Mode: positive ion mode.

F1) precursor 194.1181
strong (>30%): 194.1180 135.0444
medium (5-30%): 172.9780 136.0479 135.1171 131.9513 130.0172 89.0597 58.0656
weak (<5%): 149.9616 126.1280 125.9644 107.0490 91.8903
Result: Tentative composition C11H16NO2+. Confidence 0.62. Elutes at 3.3 min.
Peaks: m/z 194.1180 C11H16NO2+ (precursor); m/z 135.1171 C10H15+ (loss of CHNO2); m/z 135.0444 C8H7O2+ (loss of C3H9N); m/z 107.0490 C7H7O+ (loss of C4H9NO); m/z 58.0656 C3H8N+ (loss of C8H8O2)
Candidates, with the chance of each: (3-carboxyphenyl)methyl-trimethylazanium, C[N+](C)(C)Cc1cccc(C(=O)O)c1 as [M]+ 0.34; (4-carboxyphenyl)methyl-trimethylazanium, C[N+](C)(C)Cc1ccc(C(=O)O)cc1 as [M]+ 0.12; 1,3-Benzodioxolylbutanamine, CCC(N)Cc1ccc2c(c1)OCO2 as [M+H]+ 0.05; none of these 0.49

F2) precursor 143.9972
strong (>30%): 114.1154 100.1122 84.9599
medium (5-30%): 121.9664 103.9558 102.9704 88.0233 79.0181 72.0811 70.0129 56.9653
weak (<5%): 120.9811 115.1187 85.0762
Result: By mass alone: 79.0181 C5H3O+. Formula: undetermined. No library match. Elutes at 3.3 min.

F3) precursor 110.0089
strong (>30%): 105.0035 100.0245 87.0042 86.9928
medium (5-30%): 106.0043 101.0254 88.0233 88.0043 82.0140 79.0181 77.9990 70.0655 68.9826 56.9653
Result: Reads as magnesium adduct ion (MgC3H4NO2+). Confidence 0.94. Elutes at 3.3 min.

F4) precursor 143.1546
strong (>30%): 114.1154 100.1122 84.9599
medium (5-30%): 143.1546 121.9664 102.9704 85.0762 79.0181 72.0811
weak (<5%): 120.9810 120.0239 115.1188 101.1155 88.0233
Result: C8H19N2+; most likely C8H18N2 as [M+H]+. No structure assigned. Much of the strong signal is not assigned to this ion. Elutes at 3.4 min.

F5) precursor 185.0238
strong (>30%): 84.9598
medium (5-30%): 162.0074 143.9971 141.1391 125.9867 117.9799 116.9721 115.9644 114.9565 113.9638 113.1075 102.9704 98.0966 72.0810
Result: Reads as inorganic or metal-containing ion. Confidence 0.80. Elutes at 3.4 min.

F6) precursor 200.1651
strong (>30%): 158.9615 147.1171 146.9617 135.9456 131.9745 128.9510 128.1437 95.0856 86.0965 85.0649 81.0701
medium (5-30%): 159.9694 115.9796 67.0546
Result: Ion formula C11H22NO2+; adduct and structure open. Much of the strong signal is not assigned to this ion. Elutes at 3.4 min.

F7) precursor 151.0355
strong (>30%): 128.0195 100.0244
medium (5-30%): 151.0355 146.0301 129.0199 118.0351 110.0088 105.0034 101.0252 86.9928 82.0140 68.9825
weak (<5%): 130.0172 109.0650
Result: Reads as magnesium adduct ion (MgC5H7N2O2+). Confidence 0.79. Elutes at 3.5 min.

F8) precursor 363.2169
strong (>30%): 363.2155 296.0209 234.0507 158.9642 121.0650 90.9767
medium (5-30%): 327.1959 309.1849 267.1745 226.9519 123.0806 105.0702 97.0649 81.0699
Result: Ion formula C21H31O5+; adduct and structure open. This scan alone may not settle the call. Much of the strong signal is not assigned to this ion. Elutes at 3.5 min.

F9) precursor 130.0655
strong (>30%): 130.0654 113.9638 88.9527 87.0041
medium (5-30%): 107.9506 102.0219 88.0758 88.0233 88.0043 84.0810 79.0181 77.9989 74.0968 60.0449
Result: Tentative composition C9H8N+. May be an in-source fragment. Much of the strong signal is not assigned to this ion. Elutes at 3.5 min.

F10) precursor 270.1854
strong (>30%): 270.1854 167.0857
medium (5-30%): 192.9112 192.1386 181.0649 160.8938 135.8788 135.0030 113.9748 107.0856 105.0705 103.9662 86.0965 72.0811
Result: C18H24NO+; most likely C18H23NO as [M+H]+. No structure assigned. Class: Benzene and substituted derivatives. Confidence 0.87. Elutes at 3.5 min.
Peaks: m/z 270.1854 C18H24NO+ (precursor); m/z 192.1386 C12H18NO+ (loss of C6H6); m/z 167.0857 C13H11+ (loss of C5H13NO); m/z 107.0856 C8H11+ (loss of C10H13NO); m/z 105.0705 C8H9+ (loss of C10H15NO); m/z 86.0965 C5H12N+ (loss of C13H12O); m/z 72.0811 C4H10N+ (loss of C14H14O)

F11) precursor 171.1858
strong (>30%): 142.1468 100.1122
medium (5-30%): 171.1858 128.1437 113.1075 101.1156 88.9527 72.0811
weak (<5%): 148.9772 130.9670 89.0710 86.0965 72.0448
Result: C10H23N2+; most likely C10H22N2 as [M+H]+. No structure assigned. Confidence 0.89. Elutes at 3.6 min.
Peaks: m/z 171.1858 C10H23N2+ (precursor); m/z 128.1437 C8H18N+ (loss of C2H5N); m/z 113.1075 C6H13N2+ (loss of C4H10); m/z 100.1122 C6H14N+ (loss of C4H9N); m/z 86.0965 C5H12N+ (loss of C5H11N); m/z 72.0811 C4H10N+ (loss of C6H13N)
Candidates for C10H22N2 [M+H]+, with the chance of each: N,N,N',N'-tetraethylethene-1,2-diamine, CCN(C=CN(CC)CC)CC 0.17; none of these 0.83

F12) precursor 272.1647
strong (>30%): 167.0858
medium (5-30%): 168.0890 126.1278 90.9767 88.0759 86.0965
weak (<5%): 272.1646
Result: Likely Diphenhydramine-N-oxide, C[N+](C)([O-])CCOC(c1ccccc1)c1ccccc1 (C17H21NO2, [M+H]+). Class: Benzene and substituted derivatives. Confidence 0.90. Elutes at 3.6 min.
Peaks: m/z 272.1646 C17H22NO2+ (precursor); m/z 167.0858 C13H11+ (*C(c1ccccc1)c1ccccc1); m/z 126.1278 C8H16N+ (loss of C9H6O2); m/z 88.0759 C4H10NO+ (*CC[N+](C)(C)[O-]); m/z 86.0965 C5H12N+ (loss of C12H10O2)
Candidates for C17H21NO2 [M+H]+, with the chance of each: Diphenhydramine-N-oxide, C[N+](C)([O-])CCOC(c1ccccc1)c1ccccc1 0.90; none of these 0.10

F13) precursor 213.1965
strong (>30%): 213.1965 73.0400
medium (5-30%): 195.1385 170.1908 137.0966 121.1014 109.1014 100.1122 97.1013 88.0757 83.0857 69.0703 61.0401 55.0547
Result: C12H25N2O+; most likely C12H24N2O as [M+H]+. No structure assigned. Confidence 0.85. Elutes at 3.6 min.
Peaks: m/z 213.1965 C12H25N2O+ (precursor); m/z 170.1908 C11H24N+ (loss of HNCO); m/z 121.1014 C9H13+ (loss of C3H12N2O); m/z 109.1014 C8H13+ (loss of C4H12N2O); m/z 100.1122 C6H14N+ (loss of C6H11NO); m/z 97.1013 C7H13+ (loss of C5H12N2O); m/z 88.0757 C4H10NO+ (loss of C8H15N); m/z 83.0857 C6H11+ (loss of C6H14N2O); m/z 73.0400 C2H5N2O+ (loss of C10H20); m/z 69.0703 C5H9+ (loss of C7H16N2O); m/z 55.0547 C4H7+ (loss of C8H18N2O)

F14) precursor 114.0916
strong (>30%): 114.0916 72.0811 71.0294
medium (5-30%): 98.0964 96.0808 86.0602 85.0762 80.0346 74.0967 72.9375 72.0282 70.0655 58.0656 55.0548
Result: C6H12NO+; most likely C6H11NO as [M+H]+. No structure assigned. Confidence 0.86. Elutes at 3.6 min.
Peaks: m/z 114.0916 C6H12NO+ (precursor); m/z 96.0808 C6H10N+ (loss of H2O); m/z 86.0602 C4H8NO+ (loss of C2H4); m/z 72.0811 C4H10N+ (loss of C2H2O); m/z 70.0655 C4H8N+ (loss of C2H4O); m/z 58.0656 C3H8N+ (loss of C3H4O); m/z 55.0548 C4H7+ (loss of C2H5NO)
Candidates for C6H11NO [M+H]+, with the chance of each: 3-iminohexan-2-one, CCCC(=N)C(C)=O 0.08; 2-Acetylpyrrolidine, CC(=O)C1CCCN1 0.05; 5-iminohexan-2-one, CC(=N)CCC(C)=O 0.03; none of these 0.84

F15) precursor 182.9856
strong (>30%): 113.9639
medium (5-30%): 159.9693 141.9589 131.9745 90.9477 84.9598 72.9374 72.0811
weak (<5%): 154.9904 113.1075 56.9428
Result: Reads as inorganic or metal-containing ion. Confidence 0.80. Elutes at 3.6 min.

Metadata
Organism: Homo sapiens
Acquired on: Q Exactive
Material: serum
Project: U19 T1000 Serum Untargeted Metabolomics
Keywords: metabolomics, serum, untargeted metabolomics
